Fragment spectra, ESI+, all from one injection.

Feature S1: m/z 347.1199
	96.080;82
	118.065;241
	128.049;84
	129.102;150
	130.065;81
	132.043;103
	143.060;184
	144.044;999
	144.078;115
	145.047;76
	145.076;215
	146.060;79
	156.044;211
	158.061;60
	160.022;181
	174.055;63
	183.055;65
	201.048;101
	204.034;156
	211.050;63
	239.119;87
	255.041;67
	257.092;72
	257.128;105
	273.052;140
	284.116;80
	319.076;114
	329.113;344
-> Probably not a sample metabolite as such: calcium adduct ion, CaC17H25NO2S+. Retention time: 6.3 min.

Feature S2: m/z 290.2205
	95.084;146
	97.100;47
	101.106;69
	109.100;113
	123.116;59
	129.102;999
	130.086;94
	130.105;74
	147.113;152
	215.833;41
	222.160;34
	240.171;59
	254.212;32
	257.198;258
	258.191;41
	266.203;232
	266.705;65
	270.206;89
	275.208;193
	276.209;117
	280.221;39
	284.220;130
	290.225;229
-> Low-mass fragments fit 101.106 C5H13N2+. Formula candidates: C17H28N3O+ 0.34. Retention time: 6.3 min.

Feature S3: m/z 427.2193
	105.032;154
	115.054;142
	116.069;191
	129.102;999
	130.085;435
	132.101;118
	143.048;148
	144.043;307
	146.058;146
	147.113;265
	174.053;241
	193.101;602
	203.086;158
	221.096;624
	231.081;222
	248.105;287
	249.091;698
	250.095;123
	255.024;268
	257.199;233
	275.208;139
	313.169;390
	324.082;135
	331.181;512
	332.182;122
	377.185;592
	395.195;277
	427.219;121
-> Precursor loses CH4O to 395.195. Low-mass fragments fit 116.069 C5H10NO2+. Formula candidates: C24H31N2O5+ 0.16. Retention time: 6.5 min.

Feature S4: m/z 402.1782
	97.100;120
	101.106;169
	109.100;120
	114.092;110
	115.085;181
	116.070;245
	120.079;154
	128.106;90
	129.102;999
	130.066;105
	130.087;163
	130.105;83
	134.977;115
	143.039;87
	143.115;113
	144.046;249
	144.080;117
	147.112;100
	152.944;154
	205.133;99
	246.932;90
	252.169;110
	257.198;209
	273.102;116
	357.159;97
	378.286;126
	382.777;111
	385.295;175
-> Low-mass fragments fit 116.070 C5H10NO2+, 115.085 C5H11N2O+, 101.106 C5H13N2+, 97.100 C7H13+. Retention time: 6.4 min.

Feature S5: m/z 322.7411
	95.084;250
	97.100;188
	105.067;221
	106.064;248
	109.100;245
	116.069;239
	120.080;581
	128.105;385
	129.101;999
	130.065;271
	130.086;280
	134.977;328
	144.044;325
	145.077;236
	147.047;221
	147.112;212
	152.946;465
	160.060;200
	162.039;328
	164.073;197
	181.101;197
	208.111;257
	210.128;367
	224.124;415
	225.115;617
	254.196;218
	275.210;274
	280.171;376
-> Low-mass fragments fit 116.069 C5H10NO2+, 97.100 C7H13+. Retention time: 6.3 min.

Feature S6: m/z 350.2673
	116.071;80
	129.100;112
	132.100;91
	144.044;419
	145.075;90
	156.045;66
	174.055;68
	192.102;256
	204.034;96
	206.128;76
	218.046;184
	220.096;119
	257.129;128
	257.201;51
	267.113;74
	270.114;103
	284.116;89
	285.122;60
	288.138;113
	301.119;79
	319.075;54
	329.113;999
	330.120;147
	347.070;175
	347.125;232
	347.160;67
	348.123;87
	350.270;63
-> Composition C21H36NO3+; not identified further. A better scan would help confirm this. Much of the strong signal is not assigned to this ion. Retention time: 6.2 min.

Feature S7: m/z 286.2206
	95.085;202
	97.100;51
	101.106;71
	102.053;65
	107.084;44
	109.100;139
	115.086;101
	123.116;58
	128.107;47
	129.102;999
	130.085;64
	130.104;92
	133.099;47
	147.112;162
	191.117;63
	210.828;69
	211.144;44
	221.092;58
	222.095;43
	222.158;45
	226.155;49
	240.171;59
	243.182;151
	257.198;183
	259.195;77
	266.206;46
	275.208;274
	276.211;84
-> Low-mass fragments fit 115.086 C5H11N2O+, 101.106 C5H13N2+, 97.100 C7H13+. Retention time: 6.4 min.

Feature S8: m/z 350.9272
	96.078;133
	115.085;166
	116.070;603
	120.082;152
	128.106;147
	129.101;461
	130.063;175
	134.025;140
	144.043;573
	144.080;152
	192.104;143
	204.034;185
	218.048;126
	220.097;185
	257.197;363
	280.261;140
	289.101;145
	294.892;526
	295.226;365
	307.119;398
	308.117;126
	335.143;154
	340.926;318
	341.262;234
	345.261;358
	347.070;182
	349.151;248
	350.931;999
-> Low-mass fragments fit 144.080 C10H10N+, 116.070 C5H10NO2+, 115.085 C5H11N2O+. Retention time: 6.2 min.

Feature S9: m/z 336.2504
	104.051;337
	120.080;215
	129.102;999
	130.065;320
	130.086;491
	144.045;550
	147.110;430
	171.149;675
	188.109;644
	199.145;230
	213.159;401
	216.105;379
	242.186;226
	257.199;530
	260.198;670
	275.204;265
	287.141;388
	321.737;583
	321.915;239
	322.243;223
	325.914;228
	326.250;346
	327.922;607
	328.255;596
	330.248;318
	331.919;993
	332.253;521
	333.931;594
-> Low-mass fragments fit 147.110 C6H15N2O2+. Retention time: 6.3 min.

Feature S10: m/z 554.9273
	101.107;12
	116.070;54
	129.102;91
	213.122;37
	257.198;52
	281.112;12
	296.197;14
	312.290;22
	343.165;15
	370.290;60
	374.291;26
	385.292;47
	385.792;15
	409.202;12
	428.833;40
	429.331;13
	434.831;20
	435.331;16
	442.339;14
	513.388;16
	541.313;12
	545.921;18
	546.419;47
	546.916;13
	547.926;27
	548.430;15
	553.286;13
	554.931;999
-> Low-mass fragments fit 116.070 C5H10NO2+, 101.107 C5H13N2+. Retention time: 6.2 min.

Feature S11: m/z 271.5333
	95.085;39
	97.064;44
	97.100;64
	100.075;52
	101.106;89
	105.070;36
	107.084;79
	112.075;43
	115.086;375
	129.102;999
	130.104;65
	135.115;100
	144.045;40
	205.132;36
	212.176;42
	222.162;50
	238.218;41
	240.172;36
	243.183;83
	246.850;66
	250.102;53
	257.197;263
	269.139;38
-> Unknown. Retention time: 6.3 min.

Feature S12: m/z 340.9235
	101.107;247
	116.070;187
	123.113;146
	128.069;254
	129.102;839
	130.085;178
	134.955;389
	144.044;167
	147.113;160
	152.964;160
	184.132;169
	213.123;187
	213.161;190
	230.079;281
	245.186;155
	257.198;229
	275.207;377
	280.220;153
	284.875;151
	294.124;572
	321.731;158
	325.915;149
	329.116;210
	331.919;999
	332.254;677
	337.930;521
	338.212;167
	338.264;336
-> Low-mass fragments fit 116.070 C5H10NO2+, 101.107 C5H13N2+. Retention time: 6.2 min.

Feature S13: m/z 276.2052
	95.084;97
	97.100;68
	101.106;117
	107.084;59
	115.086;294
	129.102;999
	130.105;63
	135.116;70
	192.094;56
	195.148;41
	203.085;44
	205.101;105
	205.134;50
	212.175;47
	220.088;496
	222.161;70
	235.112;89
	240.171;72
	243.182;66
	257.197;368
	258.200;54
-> Low-mass fragments fit 115.086 C5H11N2O+, 101.106 C5H13N2+, 97.100 C7H13+. Retention time: 6.3 min.

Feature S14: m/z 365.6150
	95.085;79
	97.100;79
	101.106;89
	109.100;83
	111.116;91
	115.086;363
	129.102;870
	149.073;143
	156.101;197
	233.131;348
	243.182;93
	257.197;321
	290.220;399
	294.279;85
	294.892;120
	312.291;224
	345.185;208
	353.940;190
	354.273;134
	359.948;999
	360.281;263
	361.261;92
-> Low-mass fragments fit 115.086 C5H11N2O+, 111.116 C8H15+, 101.106 C5H13N2+, 97.100 C7H13+. Retention time: 6.3 min.

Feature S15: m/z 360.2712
	95.085;59 = C7H11+
	105.054;511 = C4H9O3+
	116.071;62 = C5H10NO2+
	128.069;96 = C6H10NO2+
	129.102;139
	130.064;53 = C9H8N+
	130.086;107 = C6H12NO2+
	131.070;67 = C6H11O3+
	144.044;76
	155.070;999 = C8H11O3+
	156.073;136
	173.081;808 = C8H13O4+
	174.085;110
	191.090;309 = C8H15O5+
	205.100;71
	212.106;78
	217.061;55
	229.135;104
	241.107;106
	259.118;202
	277.130;99
	281.116;77
	295.180;278
	296.185;62
	316.237;241
	322.181;59
	358.212;259
	360.272;64 = C19H38NO5+ precursor
-> Best ion formula, uncertain: C19H38NO5+. Retention time: 6.1 min.

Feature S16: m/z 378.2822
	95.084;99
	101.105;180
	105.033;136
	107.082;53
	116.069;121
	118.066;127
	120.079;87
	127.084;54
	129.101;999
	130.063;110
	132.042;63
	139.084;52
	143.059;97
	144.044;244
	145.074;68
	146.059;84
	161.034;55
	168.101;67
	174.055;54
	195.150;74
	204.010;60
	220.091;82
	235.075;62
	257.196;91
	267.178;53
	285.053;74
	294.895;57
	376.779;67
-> Low-mass fragments fit 116.069 C5H10NO2+, 101.105 C5H13N2+. Retention time: 6.4 min.

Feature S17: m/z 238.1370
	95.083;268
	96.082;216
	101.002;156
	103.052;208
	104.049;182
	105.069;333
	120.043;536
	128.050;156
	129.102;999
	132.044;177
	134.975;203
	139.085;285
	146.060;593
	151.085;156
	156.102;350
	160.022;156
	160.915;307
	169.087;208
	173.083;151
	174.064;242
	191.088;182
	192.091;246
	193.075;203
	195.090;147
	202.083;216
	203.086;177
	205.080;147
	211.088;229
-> Low-mass fragments fit 96.082 C6H10N+. Retention time: 6.4 min.

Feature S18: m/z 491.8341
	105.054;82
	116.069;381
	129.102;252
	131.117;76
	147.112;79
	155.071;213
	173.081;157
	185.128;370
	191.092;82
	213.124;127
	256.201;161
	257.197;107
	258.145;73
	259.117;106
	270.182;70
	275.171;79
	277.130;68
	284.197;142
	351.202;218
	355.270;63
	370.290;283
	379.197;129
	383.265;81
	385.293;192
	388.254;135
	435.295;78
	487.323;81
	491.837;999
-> Low-mass fragments fit 116.069 C5H10NO2+, 105.054 C4H9O3+. Retention time: 6.2 min.

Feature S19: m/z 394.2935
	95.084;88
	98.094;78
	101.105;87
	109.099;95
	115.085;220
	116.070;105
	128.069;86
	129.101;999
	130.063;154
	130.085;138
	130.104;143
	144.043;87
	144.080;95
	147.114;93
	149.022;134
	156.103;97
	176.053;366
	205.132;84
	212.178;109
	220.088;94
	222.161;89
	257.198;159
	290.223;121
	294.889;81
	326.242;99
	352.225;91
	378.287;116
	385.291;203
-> Low-mass fragments fit 156.103 C8H14NO2+, 116.070 C5H10NO2+, 115.085 C5H11N2O+, 101.105 C5H13N2+, 98.094 C6H12N+. Retention time: 6.4 min.

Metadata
Organism or sample type: Photorhabdus or Xenorhabdus
MS platform: impact
Preparation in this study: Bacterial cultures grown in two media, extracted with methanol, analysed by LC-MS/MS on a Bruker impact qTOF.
Material: bacterial culture extract
Method: Bruker impact qTOF LC-MS/MS
Extract: methanol
Title: PhotoXeno Thai screen
